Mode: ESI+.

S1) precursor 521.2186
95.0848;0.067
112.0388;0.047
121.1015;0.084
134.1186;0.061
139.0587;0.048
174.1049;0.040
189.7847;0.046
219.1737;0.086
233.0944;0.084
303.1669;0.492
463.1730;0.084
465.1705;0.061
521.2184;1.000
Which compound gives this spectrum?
Ranked ion formulas (unconfirmed): C18H37N2O15+ 0.08. By mass alone: 134.1186 C6H16NO2+, 121.1015 C9H13+. tR 4.8 min.

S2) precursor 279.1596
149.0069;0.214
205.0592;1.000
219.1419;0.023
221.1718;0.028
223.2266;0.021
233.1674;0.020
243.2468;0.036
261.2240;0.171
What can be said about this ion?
The ion is C16H23O4+. This scan alone may not settle the call. Some main peaks are unassigned, so the spectrum may be mixed. tR 4.9 min.

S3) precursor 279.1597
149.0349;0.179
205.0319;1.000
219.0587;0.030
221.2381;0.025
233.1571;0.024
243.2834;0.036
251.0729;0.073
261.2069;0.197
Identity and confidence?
The ion is C16H23O4+. This scan alone may not settle the call. Some main peaks are unassigned, so the spectrum may be mixed. tR 4.7 min.

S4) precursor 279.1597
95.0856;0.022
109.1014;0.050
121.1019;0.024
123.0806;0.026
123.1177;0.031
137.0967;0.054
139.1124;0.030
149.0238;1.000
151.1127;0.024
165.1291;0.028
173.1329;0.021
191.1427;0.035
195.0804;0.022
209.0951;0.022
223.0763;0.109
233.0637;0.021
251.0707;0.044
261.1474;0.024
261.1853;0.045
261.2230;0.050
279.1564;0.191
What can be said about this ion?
Ion C16H23O4+, likely [M+H]+ of C16H22O4; structure open. Likely class: Benzene and substituted derivatives. tR 4.7 min.
Annotated peaks: m/z 109.1014 C8H13+ | m/z 137.0967 C9H13O+ | m/z 149.0238 C8H5O3+ | m/z 279.1564 C16H23O4+ precursor
Structure candidates for C16H22O4 [M+H]+, most likely first: Dibutyl phthalate, CCCCOC(=O)c1ccccc1C(=O)OCCCC, p=0.30 | Diisobutyl phthalate, CC(C)COC(=O)c1ccccc1C(=O)OCC(C)C, p=0.07 | MEHP, CCCCC(CC)COC(=O)c1ccccc1C(=O)O, p=0.05 | other, p=0.58

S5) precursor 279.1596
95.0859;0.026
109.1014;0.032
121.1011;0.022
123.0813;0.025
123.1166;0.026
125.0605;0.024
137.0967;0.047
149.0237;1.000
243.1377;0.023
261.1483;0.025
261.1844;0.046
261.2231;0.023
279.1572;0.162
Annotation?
[M+H]+ of C16H22O4; a weak lead is Dibutyl phthalate, CCCCOC(=O)c1ccccc1C(=O)OCCCC or something close to it. Likely class: Benzene and substituted derivatives. tR 4.9 min.
Annotated peaks: m/z 137.0967 C9H13O+ | m/z 149.0237 C8H5O3+ | m/z 279.1572 C16H23O4+ precursor
Structure candidates for C16H22O4 [M+H]+, most likely first: Dibutyl phthalate, CCCCOC(=O)c1ccccc1C(=O)OCCCC, p=0.50 | Diisobutyl phthalate, CC(C)COC(=O)c1ccccc1C(=O)OCC(C)C, p=0.07 | MEHP, CCCCC(CC)COC(=O)c1ccccc1C(=O)O, p=0.05 | other, p=0.38

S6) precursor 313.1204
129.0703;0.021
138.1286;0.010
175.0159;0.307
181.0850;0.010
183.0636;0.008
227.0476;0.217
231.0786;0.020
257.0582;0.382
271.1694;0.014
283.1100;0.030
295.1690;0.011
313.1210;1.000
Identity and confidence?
Ranked ion formulas (unconfirmed): C15H22O5P+ 0.37; C14H21N2O4S+ 0.15. Neutral losses: C4H8 to 257.0582. By mass alone: 129.0703 C10H9+. tR 4.8 min.

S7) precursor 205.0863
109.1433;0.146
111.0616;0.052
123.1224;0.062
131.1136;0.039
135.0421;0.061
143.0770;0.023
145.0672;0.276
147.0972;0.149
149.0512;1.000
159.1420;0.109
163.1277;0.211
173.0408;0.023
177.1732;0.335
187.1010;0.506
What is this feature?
Ion formula probably C12H13O3+. This scan alone may not settle the call. Some main peaks are unassigned, so the spectrum may be mixed. tR 4.9 min.

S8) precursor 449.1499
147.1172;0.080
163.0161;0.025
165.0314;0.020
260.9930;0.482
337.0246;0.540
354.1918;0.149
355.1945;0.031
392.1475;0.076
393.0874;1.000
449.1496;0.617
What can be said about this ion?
Neutral losses: C4H8 to 393.0874. By mass alone: 147.1172 C11H15+. tR 4.7 min.

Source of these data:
Organism or sample type: Homo sapiens
Mass spectrometer: LTQ Velos ETD
Sample: method: lipidomics LC-MS/MS positive mode; material: cerebrospinal fluid; clinical group: reference population (no known metabolic disease)
Title: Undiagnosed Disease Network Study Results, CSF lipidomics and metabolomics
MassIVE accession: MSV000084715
